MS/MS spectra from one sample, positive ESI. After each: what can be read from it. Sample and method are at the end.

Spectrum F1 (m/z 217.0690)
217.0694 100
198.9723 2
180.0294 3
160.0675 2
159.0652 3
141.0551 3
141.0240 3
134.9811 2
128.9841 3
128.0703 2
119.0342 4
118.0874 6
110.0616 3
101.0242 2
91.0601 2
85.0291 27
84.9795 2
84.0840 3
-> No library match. No formula scored well. Retention 22 s.

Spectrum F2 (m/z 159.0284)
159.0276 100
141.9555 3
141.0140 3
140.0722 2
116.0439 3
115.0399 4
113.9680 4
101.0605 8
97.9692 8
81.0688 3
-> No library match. No formula scored well. Losses from the precursor: CO2 to 115.0399. Small ions: 115.0399 C5H7O3+. Retention 27 s.

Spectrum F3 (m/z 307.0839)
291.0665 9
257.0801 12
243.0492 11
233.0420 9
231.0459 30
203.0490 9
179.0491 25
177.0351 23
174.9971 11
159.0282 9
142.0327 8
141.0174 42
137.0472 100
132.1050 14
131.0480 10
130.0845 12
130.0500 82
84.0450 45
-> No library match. No formula scored well. Small ions: 84.0450 C4H6NO+. Retention 29 s.

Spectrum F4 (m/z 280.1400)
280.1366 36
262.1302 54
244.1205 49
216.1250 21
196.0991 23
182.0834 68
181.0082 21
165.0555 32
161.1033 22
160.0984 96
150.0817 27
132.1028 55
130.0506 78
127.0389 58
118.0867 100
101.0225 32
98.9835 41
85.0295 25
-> Best ion formula, uncertain: C11H22NO7+. This scan alone may not settle the call. Retention 34 s.

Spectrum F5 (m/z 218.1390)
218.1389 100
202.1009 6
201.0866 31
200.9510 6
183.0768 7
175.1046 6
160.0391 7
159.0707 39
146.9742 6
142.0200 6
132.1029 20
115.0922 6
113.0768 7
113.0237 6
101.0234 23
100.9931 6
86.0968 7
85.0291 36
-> Composition C10H20NO4+; not identified further. Retention 35 s.

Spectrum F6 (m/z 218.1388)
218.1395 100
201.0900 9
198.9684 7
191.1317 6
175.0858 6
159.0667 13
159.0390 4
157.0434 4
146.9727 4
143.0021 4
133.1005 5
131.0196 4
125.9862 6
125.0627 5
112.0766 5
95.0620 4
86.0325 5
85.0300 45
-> Composition C10H20NO4+; not identified further. Retention 36 s.

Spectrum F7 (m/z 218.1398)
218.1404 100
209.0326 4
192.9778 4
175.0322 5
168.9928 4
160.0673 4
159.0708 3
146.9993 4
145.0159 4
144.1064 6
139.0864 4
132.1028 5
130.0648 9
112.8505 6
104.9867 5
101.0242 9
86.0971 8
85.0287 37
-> Composition C10H20NO4+; not identified further. This scan alone may not settle the call. Estimated probability 0.96. Retention 37 s.
Assigned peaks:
  218.1404: precursor
  132.1028: C6H14NO2+ (loss of C4H6O2)
  130.0648: C9H8N+ (loss of CH12O4)
  101.0242: C4H5O3+
  86.0971: C5H12N+
  85.0287: C4H5O2+

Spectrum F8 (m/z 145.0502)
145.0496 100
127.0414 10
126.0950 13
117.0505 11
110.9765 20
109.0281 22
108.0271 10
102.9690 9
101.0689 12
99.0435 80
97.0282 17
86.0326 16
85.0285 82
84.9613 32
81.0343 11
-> Composition C6H9O4+; not identified further. This scan alone may not settle the call. Retention 40 s.

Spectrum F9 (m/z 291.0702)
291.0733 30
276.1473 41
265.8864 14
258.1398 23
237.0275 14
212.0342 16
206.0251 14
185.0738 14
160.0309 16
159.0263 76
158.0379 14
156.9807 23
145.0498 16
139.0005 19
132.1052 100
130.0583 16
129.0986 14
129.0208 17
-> Best ion formula, uncertain: C10H12N4NaO5+. This scan alone may not settle the call. Much of the strong signal is not assigned to this ion. Retention 40 s.

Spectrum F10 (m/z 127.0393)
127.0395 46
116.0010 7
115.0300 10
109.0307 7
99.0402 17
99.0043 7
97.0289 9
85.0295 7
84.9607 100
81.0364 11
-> Best ion formula, uncertain: C6H7O3+. Much of the strong signal is not assigned to this ion. Retention 42 s.

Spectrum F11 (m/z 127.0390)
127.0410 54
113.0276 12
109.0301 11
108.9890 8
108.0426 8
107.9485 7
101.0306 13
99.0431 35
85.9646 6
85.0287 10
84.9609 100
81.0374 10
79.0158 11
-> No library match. No formula scored well. Losses from the precursor: H2O to 109.0301. Small ions: 85.0287 C4H5O2+. Retention 43 s.

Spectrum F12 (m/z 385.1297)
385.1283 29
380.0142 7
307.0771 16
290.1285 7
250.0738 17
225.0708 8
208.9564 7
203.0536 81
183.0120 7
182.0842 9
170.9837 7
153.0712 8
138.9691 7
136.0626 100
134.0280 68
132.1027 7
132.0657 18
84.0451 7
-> [M+H]+ of C14H20N6O5S; best candidate, uncertain: S-adenosylhomocysteine, Nc1ncnc2c1ncn2C1OC(CSCCC(N)C(=O)O)C(O)C1O. Class: 5'-deoxyribonucleosides. Estimated probability 0.58. Retention 43 s.
Assigned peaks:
  385.1283: precursor
  250.0738: C13H8N5O+
  225.0708: C10H13N2O2S+
  183.0120: C8H7O3S+
  136.0626: C5H6N5+
  134.0280: C4H8NO2S+
  132.1027: C6H14NO2+
  132.0657: C5H10NO3+
  84.0451: C4H6NO+
Possible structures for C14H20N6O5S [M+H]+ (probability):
  S-adenosylhomocysteine, Nc1ncnc2c1ncn2C1OC(CSCCC(N)C(=O)O)C(O)C1O (0.58)
  Nc1ncnc2c1ncn2C1OC(C(S)CCC(N)C(=O)O)C(O)C1O (0.04)
  not listed (0.38)

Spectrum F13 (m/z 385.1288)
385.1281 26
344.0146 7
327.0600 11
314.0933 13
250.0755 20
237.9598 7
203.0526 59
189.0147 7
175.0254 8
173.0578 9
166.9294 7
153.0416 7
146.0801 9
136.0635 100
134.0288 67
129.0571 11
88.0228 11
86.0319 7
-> [M+H]+ of C14H20N6O5S; best candidate, uncertain: S-adenosylhomocysteine, Nc1ncnc2c1ncn2C1OC(CSCCC(N)C(=O)O)C(O)C1O. Class: 5'-deoxyribonucleosides. Estimated probability 0.58. Retention 47 s.
Assigned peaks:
  385.1281: precursor
  314.0933: C11H16N5O4S+ (loss of C3H5NO)
  250.0755: C9H16NO5S+
  173.0578: C7H5N6+
  153.0416: C5H5N4O2+
  136.0635: C7H8N2O+•
  129.0571: C9H7N+•
  88.0228: C3H6NS+
Possible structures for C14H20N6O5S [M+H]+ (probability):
  S-adenosylhomocysteine, Nc1ncnc2c1ncn2C1OC(CSCCC(N)C(=O)O)C(O)C1O (0.58)
  Nc1ncnc2c1ncn2C1OC(C(S)CCC(N)C(=O)O)C(O)C1O (0.05)
  Nc1ncnc2c1ncn2C1OC(CSCCC(N)OC=O)C(O)C1O (0.04)
  CNC(CSCC1OC(n2cnc3c(N)ncnc32)C(O)C1O)C(=O)O (in silico) (0.03)
  not listed (0.30)

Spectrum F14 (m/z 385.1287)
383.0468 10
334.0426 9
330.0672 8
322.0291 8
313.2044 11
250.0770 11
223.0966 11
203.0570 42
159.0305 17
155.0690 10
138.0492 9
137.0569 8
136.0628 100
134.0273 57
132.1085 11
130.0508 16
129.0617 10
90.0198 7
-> [M+H]+ of C14H20N6O5S; best candidate, uncertain: S-adenosylhomocysteine, Nc1ncnc2c1ncn2C1OC(CSCCC(N)C(=O)O)C(O)C1O. Class: 5'-deoxyribonucleosides. Estimated probability 0.58. Retention 48 s.
Assigned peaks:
  250.0770: C10H12N5OS+
  136.0628: C5H6N5+
  134.0273: C4H8NO2S+
  130.0508: C5H8NO3+
  90.0198: C2H4NO3+
Possible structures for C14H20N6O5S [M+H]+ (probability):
  S-adenosylhomocysteine, Nc1ncnc2c1ncn2C1OC(CSCCC(N)C(=O)O)C(O)C1O (0.58)
  Nc1ncnc2c1ncn2C1OC(C(S)CCC(N)C(=O)O)C(O)C1O (0.05)
  Nc1ncnc2c1ncn2C1OC(CSCCC(N)OC=O)C(O)C1O (0.04)
  not listed (0.33)

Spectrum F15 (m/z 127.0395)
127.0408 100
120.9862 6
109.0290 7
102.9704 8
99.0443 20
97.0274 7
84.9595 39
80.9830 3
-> Best ion formula, uncertain: C6H7O3+. This scan alone may not settle the call. Retention 48 s.

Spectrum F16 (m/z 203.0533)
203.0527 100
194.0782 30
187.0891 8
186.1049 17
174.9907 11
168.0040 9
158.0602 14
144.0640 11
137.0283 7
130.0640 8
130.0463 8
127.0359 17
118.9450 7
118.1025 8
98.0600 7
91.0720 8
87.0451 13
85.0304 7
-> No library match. No formula scored well. Small ions: 87.0451 C4H7O2+. Retention 48 s.

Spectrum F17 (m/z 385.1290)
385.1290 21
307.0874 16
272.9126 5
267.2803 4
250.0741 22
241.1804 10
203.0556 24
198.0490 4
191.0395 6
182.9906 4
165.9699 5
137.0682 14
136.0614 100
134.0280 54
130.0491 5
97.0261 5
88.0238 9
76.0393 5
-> [M+H]+ of C14H20N6O5S, probably S-adenosylhomocysteine, Nc1ncnc2c1ncn2C1OC(CSCCC(N)C(=O)O)C(O)C1O. Class: 5'-deoxyribonucleosides. Estimated probability 0.82. Retention 49 s.
Assigned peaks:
  385.1290: precursor
  307.0874: C13H15N4O3S+ (loss of CH6N2O2)
  191.0395: C8H7N4S+
  134.0280: C4H8NO2S+ (piece *SCCC(N)C(=O)O)
  76.0393: C2H6NO2+
Possible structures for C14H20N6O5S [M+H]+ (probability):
  S-adenosylhomocysteine, Nc1ncnc2c1ncn2C1OC(CSCCC(N)C(=O)O)C(O)C1O (0.82)
  not listed (0.18)

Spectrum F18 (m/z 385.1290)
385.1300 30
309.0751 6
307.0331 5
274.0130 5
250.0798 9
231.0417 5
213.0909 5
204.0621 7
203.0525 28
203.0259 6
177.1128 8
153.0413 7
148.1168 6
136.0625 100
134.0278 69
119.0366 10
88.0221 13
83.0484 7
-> [M+H]+ of C14H20N6O5S, probably S-adenosylhomocysteine, Nc1ncnc2c1ncn2C1OC(CSCCC(N)C(=O)O)C(O)C1O. Class: 5'-deoxyribonucleosides. Estimated probability 0.84. Retention 50 s.
Assigned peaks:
  385.1300: precursor
  231.0417: C11H7N2O4+
  213.0909: C6H17N2O4S+
  204.0621: C6H10N3O5+
  177.1128: C8H17O4+
  153.0413: C5H5N4O2+
  136.0625: C5H6N5+ protonated adenine
  134.0278: C4H8NO2S+ (piece *SCCC(N)C(=O)O)
  119.0366: C5H3N4+
  88.0221: C3H6NS+
Possible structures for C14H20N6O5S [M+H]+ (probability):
  S-adenosylhomocysteine, Nc1ncnc2c1ncn2C1OC(CSCCC(N)C(=O)O)C(O)C1O (0.84)
  Nc1ncnc2c1ncn2C1OC(C(O)SCCC(N)C(=O)O)CC1O (0.05)
  not listed (0.11)

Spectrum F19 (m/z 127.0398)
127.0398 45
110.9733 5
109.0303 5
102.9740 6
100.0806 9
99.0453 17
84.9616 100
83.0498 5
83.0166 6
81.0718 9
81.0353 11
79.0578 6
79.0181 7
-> Best ion formula, uncertain: C6H7O3+. Much of the strong signal is not assigned to this ion. Retention 50 s.

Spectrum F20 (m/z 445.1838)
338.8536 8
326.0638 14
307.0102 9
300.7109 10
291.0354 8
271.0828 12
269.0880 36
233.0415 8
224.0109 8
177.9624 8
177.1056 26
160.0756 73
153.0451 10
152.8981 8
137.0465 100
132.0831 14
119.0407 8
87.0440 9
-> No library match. No formula scored well. Small ions: 137.0465 C5H5N4O+, 87.0440 C4H7O2+. Retention 53 s.

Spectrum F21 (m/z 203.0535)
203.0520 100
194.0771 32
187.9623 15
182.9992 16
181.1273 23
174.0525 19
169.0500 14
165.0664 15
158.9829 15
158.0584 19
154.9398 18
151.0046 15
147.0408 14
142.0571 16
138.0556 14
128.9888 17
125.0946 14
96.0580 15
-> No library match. No formula scored well. Small ions: 138.0556 C7H8NO2+. Retention 57 s.

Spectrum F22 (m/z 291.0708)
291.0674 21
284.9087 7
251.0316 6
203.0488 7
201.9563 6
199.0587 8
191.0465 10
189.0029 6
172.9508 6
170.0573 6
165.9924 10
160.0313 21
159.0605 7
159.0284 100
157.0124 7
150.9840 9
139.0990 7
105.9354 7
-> [M+Na]+ of C10H12N4O5; best candidate, uncertain: Inosine, O=c1nc[nH]c2c1ncn2C1OC(CO)C(O)C1O. Another ion of the same compound would help confirm this. Estimated probability 0.64. Retention 57 s.
Assigned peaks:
  191.0465: C9H7N2O3+
  170.0573: C6H8N3O3+
  159.0284: C5H4N4NaO+
  139.0990: C6H11N4+

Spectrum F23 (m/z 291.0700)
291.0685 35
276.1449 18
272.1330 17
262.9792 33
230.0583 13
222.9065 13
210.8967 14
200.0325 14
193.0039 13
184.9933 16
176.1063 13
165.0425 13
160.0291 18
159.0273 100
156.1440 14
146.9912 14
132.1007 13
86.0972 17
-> Best ion formula, uncertain: C10H12N4NaO5+. Retention 58 s.

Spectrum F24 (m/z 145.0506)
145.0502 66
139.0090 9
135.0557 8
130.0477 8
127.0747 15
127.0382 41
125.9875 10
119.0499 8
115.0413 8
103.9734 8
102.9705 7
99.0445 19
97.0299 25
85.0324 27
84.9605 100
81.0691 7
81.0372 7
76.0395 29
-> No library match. No formula scored well. Losses from the precursor: CH2O2 to 99.0445. Small ions: 99.0445 C5H7O2+. Retention 60 s.

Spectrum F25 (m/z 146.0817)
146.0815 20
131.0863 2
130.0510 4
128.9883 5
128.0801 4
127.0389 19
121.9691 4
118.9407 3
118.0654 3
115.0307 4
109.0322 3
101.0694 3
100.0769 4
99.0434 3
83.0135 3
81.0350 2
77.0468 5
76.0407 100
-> Best ion formula, uncertain: C6H12NO3+. This scan alone may not settle the call. Retention 61 s.

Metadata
Organism: Mus musculus
MS platform: maXis 4G
Preparation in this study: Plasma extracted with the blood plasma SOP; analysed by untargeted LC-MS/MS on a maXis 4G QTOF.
Sample: group: specific-pathogen-free mouse
Data set: Nobel twin study blood plasma
Tags: blood, serum, twins, NAFLD, Cirrhosis
